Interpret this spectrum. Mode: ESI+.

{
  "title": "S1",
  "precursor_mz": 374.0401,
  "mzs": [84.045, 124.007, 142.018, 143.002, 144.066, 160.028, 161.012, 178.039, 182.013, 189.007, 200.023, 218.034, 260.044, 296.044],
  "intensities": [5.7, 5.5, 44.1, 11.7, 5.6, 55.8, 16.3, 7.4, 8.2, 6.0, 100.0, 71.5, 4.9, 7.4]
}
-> By mass alone: 144.066 C6H10NO3+, 84.045 C4H6NO+. No formula scored well. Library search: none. Eluted at 264 s.

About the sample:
Source given for the study: Streptomyces
Acquired on: Q Exactive
Genotype: wild type
Extract: methanol
Data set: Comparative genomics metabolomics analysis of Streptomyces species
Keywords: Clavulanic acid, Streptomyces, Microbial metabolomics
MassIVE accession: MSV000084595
